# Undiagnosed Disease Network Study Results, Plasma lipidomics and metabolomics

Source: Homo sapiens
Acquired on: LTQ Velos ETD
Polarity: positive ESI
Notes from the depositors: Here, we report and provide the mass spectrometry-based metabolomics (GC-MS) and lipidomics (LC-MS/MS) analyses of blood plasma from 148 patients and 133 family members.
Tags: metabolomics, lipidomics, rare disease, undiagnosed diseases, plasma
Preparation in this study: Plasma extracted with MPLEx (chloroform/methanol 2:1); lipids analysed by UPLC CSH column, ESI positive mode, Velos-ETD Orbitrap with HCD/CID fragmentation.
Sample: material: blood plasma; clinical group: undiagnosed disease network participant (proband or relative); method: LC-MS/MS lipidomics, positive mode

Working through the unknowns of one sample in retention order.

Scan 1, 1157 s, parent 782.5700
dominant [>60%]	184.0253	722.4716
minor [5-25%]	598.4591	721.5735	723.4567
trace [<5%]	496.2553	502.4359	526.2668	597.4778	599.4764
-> Ion formula probably C44H81NO8P+.

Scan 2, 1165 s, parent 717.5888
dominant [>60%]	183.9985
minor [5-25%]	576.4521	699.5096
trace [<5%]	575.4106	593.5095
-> Ion formula probably C40H82N2O6P+. A better scan would help confirm this.

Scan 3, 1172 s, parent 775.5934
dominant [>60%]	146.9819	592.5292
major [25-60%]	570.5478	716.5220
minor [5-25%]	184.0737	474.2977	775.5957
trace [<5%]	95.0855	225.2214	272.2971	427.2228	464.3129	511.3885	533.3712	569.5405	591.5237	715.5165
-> Ion formula probably C42H84N2O8P+. A better scan would help confirm this. Estimated probability 0.78.
Peaks:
- 775.5957 = C42H84N2O8P+ precursor
- 716.5220 = C39H75NO8P+
- 592.5292 = C37H70NO4+
- 570.5478 = C35H72NO4+
- 474.2977 = C24H45NO6P+
- 184.0737 = C5H15NO4P+

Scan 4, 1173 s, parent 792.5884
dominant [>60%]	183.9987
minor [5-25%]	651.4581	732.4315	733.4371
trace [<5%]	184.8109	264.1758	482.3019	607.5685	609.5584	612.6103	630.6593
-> Ion formula probably C46H83NO7P+. A better scan would help confirm this.

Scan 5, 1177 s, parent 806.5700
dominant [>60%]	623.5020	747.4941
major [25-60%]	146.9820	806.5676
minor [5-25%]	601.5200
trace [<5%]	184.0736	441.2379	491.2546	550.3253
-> Likely the lipid PC 36:3 (C44H82NO8P, [M+Na]+). Estimated probability 0.83.
Peaks:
- 806.5676 = C44H82NNaO8P+ precursor
- 747.4941 = C41H73NaO8P+
- 601.5200 = C39H69O4+
- 146.9820 = C2H5NaO4P+

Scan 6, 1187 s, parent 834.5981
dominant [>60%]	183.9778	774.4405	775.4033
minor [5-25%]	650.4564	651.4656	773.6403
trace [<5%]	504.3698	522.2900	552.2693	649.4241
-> Ion formula probably C48H85NO8P+. A better scan would help confirm this.

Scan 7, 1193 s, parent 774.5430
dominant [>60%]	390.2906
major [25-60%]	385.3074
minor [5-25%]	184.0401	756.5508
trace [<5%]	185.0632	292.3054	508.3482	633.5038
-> Ion formula C45H77NO7P+; adduct and structure open. Class: Glycerophospholipids. A better scan would help confirm this. Estimated probability 0.90.
Peaks:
- 184.0401 = C11H6NO2+

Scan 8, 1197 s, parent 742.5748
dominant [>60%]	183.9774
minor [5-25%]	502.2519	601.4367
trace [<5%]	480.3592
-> Ion formula probably C42H81NO7P+. A better scan would help confirm this. Estimated probability 0.70.

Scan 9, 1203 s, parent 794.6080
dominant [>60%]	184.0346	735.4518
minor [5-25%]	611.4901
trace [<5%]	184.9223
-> Ion formula probably C46H85NO7P+. A better scan would help confirm this. Much of the strong signal is not assigned to this ion.

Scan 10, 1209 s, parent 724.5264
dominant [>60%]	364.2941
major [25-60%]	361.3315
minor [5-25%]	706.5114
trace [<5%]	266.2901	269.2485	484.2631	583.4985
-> Ion formula probably C41H75NO7P+. A better scan would help confirm this.

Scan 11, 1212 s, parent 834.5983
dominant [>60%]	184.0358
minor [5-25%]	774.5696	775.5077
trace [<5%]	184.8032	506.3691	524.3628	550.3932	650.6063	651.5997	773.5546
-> Ion formula C48H85NO8P+; adduct and structure open. Class: Glycerophospholipids. A better scan would help confirm this. Estimated probability 0.90.
Peaks:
- 184.0358 = C8H8O5+•

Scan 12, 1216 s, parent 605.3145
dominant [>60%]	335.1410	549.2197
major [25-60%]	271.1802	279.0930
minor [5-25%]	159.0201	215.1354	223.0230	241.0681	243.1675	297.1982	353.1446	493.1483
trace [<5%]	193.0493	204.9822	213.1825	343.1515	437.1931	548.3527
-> Ion formula C33H51O6P2+; adduct and structure open. A better scan would help confirm this.

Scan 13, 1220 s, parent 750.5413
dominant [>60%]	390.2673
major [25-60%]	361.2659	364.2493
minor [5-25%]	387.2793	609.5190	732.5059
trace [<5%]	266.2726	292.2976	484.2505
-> Likely the lipid PE O-38:6 (C43H76NO7P, [M+H]+). A better scan would help confirm this. Estimated probability 0.77.
Peaks:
- 364.2493 = C21H34NO4+

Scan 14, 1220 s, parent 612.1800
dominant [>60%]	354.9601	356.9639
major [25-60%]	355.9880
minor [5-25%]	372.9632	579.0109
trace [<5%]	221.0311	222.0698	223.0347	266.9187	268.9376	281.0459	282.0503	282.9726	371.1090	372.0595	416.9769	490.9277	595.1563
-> Reads as siloxane background ion. A better scan would help confirm this. Estimated probability 0.74.

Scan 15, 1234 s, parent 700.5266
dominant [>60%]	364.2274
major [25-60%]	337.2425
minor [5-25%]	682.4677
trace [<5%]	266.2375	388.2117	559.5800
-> Ion formula probably C39H75NO7P+. Class: Glycerophospholipids. A better scan would help confirm this. Estimated probability 0.73.
Peaks:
- 364.2274 = C24H30NO2+

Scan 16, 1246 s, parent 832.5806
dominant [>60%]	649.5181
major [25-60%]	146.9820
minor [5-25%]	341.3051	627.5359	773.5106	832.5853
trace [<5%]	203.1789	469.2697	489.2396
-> A weak lead: PC 38:4, C46H84NO8P, [M+Na]+. Estimated probability 0.50.
Peaks:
- 832.5853 = C46H84NNaO8P+ precursor
- 773.5106 = C43H75NaO8P+
- 627.5359 = C41H71O4+
- 489.2396 = C25H39NaO6P+
- 341.3051 = C21H41O3+
- 146.9820 = C2H5NaO4P+

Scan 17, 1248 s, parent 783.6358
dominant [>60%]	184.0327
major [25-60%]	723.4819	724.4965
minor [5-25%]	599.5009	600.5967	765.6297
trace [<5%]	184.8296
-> Ion formula C45H88N2O6P+; adduct and structure open. A better scan would help confirm this.

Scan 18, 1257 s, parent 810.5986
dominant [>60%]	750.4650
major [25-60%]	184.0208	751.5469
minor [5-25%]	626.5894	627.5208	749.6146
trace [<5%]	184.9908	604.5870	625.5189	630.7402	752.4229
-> Ion formula probably C46H85NO8P+.

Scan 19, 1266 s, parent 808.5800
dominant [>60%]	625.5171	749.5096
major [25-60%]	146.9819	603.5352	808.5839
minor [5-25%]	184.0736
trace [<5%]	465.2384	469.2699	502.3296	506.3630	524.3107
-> Ion formula probably C44H84NNaO8P+. Class: Glycerophospholipids. Estimated probability 0.64.
Peaks:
- 808.5839 = C44H84NNaO8P+ precursor
- 749.5096 = C41H75NaO8P+
- 603.5352 = C39H71O4+
- 146.9819 = C2H5NaO4P+

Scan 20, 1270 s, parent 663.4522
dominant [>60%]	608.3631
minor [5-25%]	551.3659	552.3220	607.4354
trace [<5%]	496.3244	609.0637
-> Ion formula C42H64O4P+; adduct and structure open. A better scan would help confirm this. Much of the strong signal is not assigned to this ion.

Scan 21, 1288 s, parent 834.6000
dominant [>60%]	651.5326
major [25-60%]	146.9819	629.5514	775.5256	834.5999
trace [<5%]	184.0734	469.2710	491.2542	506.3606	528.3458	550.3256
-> Ion formula probably C46H86NNaO8P+. Class: Glycerophospholipids. Estimated probability 0.59.
Peaks:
- 834.5999 = C46H86NNaO8P+ precursor
- 775.5256 = C43H77NaO8P+
- 629.5514 = C41H73O4+
- 146.9819 = C2H5NaO4P+

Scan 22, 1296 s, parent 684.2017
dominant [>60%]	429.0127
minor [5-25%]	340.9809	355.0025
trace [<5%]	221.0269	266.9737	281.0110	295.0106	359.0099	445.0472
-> Reads as siloxane background ion. A better scan would help confirm this. Estimated probability 0.93.

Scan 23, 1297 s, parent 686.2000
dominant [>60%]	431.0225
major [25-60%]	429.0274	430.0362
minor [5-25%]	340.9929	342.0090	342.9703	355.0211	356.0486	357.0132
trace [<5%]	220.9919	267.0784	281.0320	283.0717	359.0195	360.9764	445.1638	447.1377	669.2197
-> Reads as siloxane background ion. A better scan would help confirm this. Estimated probability 0.93.

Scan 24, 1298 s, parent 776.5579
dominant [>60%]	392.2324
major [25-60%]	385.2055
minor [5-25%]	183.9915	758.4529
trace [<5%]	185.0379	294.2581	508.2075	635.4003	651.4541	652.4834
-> Ion formula C45H79NO7P+; adduct and structure open. Class: Glycerophospholipids. A better scan would help confirm this. Estimated probability 0.97.

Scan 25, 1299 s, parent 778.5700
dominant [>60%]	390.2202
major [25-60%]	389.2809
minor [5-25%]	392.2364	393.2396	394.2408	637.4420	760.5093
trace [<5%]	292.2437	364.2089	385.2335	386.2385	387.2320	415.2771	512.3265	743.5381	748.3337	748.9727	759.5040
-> Ion formula C45H81NO7P+; adduct and structure open. Class: Glycerophospholipids. A better scan would help confirm this. Estimated probability 0.93.
Peaks:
- 393.2396 = C19H38O6P+
- 390.2202 = C22H33NO3P+
- 389.2809 = C21H42O4P+
